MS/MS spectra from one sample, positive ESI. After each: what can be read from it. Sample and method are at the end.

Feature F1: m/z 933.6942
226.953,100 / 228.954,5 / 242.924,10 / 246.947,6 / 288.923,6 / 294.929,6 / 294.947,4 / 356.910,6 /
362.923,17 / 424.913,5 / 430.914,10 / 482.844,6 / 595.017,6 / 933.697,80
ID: Tentative composition C57H98KO7+. This ion alone may not settle the call. Some main peaks are unassigned, so the spectrum may be mixed. Retention time: 6.5 min.

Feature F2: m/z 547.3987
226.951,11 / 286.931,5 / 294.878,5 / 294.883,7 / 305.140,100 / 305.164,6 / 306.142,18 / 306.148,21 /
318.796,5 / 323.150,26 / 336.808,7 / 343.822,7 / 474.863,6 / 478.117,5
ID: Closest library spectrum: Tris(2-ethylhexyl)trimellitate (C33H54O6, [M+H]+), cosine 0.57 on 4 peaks; too weak to name it. Retention time: 4.0 min.

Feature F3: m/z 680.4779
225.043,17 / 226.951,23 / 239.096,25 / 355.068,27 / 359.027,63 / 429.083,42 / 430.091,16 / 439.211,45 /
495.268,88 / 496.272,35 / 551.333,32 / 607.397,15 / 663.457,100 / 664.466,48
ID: Tentatively Tris(2,4-di-tert-butylphenyl)phosphate, CC(C)(C)c1ccc(OP(=O)(Oc2ccc(C(C)(C)C)cc2C(C)(C)C)Oc2ccc(C(C)(C)C)cc2C(C)(C)C)c(C(C)(C)C)c1 (C42H63O4P, [M+NH4]+). This scan alone may not settle the call. Confidence 0.67. Retention time: 3.1 min.
Annotated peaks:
- 495.268 C30H40O4P+
- 551.333 C34H48O4P+
- 607.397 C38H56O4P+ (C4H11N lost)
- 663.457 C42H64O4P+ (NH3 lost)
Structure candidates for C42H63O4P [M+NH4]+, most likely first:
- Tris(2,4-di-tert-butylphenyl)phosphate, CC(C)(C)c1ccc(OP(=O)(Oc2ccc(C(C)(C)C)cc2C(C)(C)C)Oc2ccc(C(C)(C)C)cc2C(C)(C)C)c(C(C)(C)C)c1, p=0.67
- other, p=0.33

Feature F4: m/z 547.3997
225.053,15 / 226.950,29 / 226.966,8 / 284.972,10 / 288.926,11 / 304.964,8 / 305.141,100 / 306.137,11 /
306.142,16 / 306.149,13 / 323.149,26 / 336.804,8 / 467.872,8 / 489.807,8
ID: Likely formula C33H54O6 ([M+H]+, ion C33H55O6+). This scan alone may not settle the call. Confidence 0.72. Retention time: 8.7 min.
Annotated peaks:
- 225.053 C14H9O3+
- 305.141 C17H21O5+
- 323.149 C17H23O6+
Structure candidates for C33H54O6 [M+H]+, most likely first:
- Tris(2-ethylhexyl)trimellitate, CCCCC(CC)COC(=O)c1ccc(C(=O)OCC(CC)CCCC)c(C(=O)OCC(CC)CCCC)c1, p=0.31
- trioctyl benzene-1,2,4-tricarboxylate, CCCCCCCCOC(=O)c1ccc(C(=O)OCCCCCCCC)c(C(=O)OCCCCCCCC)c1, p=0.08
- tris(2-methylheptyl) benzene-1,2,4-tricarboxylate, CCCCCC(C)COC(=O)c1ccc(C(=O)OCC(C)CCCCC)c(C(=O)OCC(C)CCCCC)c1, p=0.04
- other, p=0.57

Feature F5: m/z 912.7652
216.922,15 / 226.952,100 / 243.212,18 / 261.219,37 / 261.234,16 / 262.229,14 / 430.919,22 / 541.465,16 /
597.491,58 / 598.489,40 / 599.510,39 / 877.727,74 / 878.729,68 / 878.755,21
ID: Tentative composition C57H102NO7+. This scan alone may not settle the call. Confidence 0.72. Retention time: 6.5 min.
Annotated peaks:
- 243.212 C18H27+
- 261.219 C18H29O+
- 541.465 C36H61O3+
- 597.491 C39H65O4+
- 598.489 C38H64NO4+
- 599.510 C39H67O4+
- 877.727 C57H97O6+ (H2O + NH3 lost)
- 878.729 C56H96NO6+ (CH6O lost)

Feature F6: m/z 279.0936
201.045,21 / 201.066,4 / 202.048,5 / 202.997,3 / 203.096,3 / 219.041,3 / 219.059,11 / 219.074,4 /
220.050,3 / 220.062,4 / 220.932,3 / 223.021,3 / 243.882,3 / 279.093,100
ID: Ranked ion formulas (unconfirmed): C12H15N4O2S+ (score 0.14, explains 46%). Mass differences fit C6H6 to 201.045. Retention time: 7.8 min.

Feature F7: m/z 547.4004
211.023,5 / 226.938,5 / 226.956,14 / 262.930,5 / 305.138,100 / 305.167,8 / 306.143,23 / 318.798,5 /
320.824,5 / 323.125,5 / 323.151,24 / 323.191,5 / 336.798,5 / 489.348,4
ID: Likely formula C33H54O6 ([M+H]+, ion C33H55O6+). Likely class: Benzene and substituted derivatives. Confidence 0.82. Retention time: 4.5 min.
Annotated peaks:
- 211.023 C9H7O6+
- 305.138 C17H21O5+
- 323.151 C17H23O6+
Structure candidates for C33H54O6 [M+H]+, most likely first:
- Tris(2-ethylhexyl)trimellitate, CCCCC(CC)COC(=O)c1ccc(C(=O)OCC(CC)CCCC)c(C(=O)OCC(CC)CCCC)c1, p=0.43
- trioctyl benzene-1,2,4-tricarboxylate, CCCCCCCCOC(=O)c1ccc(C(=O)OCCCCCCCC)c(C(=O)OCCCCCCCC)c1, p=0.11
- tris(2-methylheptyl) benzene-1,2,4-tricarboxylate, CCCCCC(C)COC(=O)c1ccc(C(=O)OCC(C)CCCCC)c(C(=O)OCC(C)CCCCC)c1, p=0.06
- other, p=0.40

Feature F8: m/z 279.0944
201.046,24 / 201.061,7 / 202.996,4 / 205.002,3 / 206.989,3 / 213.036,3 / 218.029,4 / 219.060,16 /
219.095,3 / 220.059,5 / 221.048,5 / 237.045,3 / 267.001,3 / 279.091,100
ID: Tentatively Triphenylphosphine oxide, O=P(c1ccccc1)(c1ccccc1)c1ccccc1 (C18H15OP, [M+H]+). Retention time: 4.2 min.

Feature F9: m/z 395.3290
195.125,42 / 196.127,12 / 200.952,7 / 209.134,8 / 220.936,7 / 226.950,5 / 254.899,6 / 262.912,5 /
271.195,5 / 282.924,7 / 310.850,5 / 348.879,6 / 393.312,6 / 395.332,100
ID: Ranked ion formulas (unconfirmed): C23H43N2O3+ (score 0.17, explains 42%). Retention time: 2.8 min.

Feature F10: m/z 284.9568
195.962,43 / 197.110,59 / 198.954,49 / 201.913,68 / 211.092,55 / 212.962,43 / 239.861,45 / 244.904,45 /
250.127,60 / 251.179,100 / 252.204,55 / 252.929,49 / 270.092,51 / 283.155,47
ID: Mass differences fit CH4O to 252.929, C3H2O3 to 198.954. Retention time: 2.9 min.

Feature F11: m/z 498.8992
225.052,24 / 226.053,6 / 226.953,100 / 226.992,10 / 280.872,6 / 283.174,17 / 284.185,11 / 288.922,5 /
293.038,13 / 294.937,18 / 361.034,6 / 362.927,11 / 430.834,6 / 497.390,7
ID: Likely inorganic or metal-containing ion. This scan alone may not settle the call. Confidence 0.78. Retention time: 8.6 min.

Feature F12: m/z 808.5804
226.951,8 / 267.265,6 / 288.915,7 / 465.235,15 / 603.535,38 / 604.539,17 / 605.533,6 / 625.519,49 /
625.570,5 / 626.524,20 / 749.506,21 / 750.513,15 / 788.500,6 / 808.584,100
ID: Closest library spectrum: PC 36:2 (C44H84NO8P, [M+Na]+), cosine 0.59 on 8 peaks; too weak to name it. Mass differences fit C3H9N to 749.506. Retention time: 2.9 min.

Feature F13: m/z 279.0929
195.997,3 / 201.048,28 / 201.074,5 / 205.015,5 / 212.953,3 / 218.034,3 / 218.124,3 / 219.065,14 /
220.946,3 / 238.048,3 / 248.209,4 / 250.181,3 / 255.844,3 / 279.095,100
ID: Tentatively Triphenylphosphine oxide, O=P(c1ccccc1)(c1ccccc1)c1ccccc1 (C18H15OP, [M+H]+). Retention time: 3.2 min.

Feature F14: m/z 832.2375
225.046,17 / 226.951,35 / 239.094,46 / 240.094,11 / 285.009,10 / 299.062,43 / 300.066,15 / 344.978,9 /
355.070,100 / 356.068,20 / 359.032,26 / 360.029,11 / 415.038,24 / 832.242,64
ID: Likely siloxane background ion. Confidence 0.95. Retention time: 5.0 min.

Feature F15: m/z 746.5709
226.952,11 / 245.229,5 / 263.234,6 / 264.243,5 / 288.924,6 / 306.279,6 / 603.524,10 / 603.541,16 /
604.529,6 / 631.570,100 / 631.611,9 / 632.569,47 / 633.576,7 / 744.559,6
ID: Tentative composition C41H81NO8P+. Confidence 0.66. Retention time: 2.8 min.
Annotated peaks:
- 245.229 C18H29+
- 306.279 C20H36NO+

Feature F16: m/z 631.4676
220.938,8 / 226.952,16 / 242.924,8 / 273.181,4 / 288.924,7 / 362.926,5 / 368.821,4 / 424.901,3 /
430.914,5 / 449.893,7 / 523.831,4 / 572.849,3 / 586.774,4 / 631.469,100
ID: Tentative composition C37H68KO5+. This ion alone may not settle the call. Retention time: 3.6 min.

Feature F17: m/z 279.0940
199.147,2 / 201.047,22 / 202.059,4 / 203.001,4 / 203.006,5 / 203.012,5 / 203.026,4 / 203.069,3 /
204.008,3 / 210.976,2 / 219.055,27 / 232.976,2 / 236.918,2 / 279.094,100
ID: Tentative composition C18H16OP+. Retention time: 6.8 min.

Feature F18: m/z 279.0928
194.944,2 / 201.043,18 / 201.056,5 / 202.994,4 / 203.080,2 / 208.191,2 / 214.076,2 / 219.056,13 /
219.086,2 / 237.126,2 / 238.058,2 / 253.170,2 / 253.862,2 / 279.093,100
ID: Ranked ion formulas (unconfirmed): C14H16ClN2O2+ (score 0.23, explains 46%). Mass differences fit C6H6 to 201.043. Retention time: 8.3 min.

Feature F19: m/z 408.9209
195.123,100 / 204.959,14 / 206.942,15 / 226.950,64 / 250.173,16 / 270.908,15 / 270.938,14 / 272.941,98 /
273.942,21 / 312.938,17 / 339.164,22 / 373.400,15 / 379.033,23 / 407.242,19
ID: Unknown. Retention time: 7.6 min.

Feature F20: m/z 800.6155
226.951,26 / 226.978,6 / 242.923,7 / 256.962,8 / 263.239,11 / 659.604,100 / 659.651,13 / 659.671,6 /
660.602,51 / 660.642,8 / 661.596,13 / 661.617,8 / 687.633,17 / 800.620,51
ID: Tentative composition C45H87NO8P+. Confidence 0.58. Retention time: 4.6 min.
Annotated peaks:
- 263.239 C18H31O+
- 659.604 C43H79O4+
- 660.602 C39H83NO4P+
- 661.617 C43H81O4+
- 800.620 C45H87NO8P+ precursor

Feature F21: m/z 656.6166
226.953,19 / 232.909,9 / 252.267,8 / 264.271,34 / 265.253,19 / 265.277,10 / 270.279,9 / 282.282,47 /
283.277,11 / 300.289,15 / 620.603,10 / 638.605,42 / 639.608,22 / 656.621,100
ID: Ranked ion formulas (unconfirmed): C42H78N3O2+ (score 0.72, explains 76%). The first would be C42H77N3O2 as [M+H]+. Under C42H78N3O2+: assigned ions: 638.605 C42H76N3O+, 300.289 C18H38NO2+, 283.277 C17H35N2O+, 282.282 C18H36NO+, 270.279 C17H36NO+, 265.253 C18H33O+, 264.271 C18H34N+, 252.267 C17H34N+. Mass differences fit H2O to 638.605. Retention time: 3.8 min.

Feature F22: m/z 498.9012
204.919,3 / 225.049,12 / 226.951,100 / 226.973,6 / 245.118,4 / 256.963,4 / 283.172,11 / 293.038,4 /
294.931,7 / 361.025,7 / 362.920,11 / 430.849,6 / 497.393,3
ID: Likely inorganic or metal-containing ion. Confidence 0.80. Retention time: 9.0 min.

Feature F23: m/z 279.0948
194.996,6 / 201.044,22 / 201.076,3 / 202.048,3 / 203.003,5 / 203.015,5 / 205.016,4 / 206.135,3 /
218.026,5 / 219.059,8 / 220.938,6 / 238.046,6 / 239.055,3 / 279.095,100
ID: Ranked ion formulas (unconfirmed): C12H15N4O2S+ (score 0.13, explains 57%). Mass differences fit C6H6 to 201.044. Retention time: 4.7 min.

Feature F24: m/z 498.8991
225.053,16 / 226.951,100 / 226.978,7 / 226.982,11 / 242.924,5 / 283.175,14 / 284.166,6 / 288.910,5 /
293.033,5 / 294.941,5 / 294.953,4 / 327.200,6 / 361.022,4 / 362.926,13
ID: Likely inorganic or metal-containing ion. This scan alone may not settle the call. Confidence 0.78. Retention time: 8.0 min.

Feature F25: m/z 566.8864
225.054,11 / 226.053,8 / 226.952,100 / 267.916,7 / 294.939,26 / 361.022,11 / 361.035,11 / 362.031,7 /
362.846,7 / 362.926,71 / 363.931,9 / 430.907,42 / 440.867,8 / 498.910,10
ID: Likely inorganic or metal-containing ion. Confidence 0.80. Retention time: 8.8 min.

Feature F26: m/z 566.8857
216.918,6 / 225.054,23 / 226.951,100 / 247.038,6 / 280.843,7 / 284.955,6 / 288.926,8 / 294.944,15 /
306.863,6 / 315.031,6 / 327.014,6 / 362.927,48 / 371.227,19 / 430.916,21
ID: Likely inorganic or metal-containing ion. This scan alone may not settle the call. Confidence 0.65. Retention time: 7.8 min.

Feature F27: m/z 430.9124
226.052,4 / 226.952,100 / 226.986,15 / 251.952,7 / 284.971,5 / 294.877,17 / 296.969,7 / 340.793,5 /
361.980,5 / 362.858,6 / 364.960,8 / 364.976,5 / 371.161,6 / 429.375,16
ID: Ranked ion formulas (unconfirmed): C16H10BrCl2O5+ (score 0.15, explains 59%). Retention time: 3.8 min.

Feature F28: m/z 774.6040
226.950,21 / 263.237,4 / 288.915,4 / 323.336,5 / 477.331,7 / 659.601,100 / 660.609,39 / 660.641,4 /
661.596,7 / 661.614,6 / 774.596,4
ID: Tentative composition C43H85NO8P+. Likely class: Glycerophospholipids. Confidence 0.82. Retention time: 3.6 min.
Annotated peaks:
- 477.331 C25H50O6P+
- 774.596 C43H85NO8P+ precursor

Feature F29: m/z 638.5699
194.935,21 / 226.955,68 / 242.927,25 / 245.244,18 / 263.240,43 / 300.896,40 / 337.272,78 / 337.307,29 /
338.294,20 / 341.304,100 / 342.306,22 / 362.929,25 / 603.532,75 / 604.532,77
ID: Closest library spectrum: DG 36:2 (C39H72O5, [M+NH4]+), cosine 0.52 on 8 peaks; too weak to name it. Mass differences fit H2O + NH3 to 603.532. Retention time: 4.6 min.
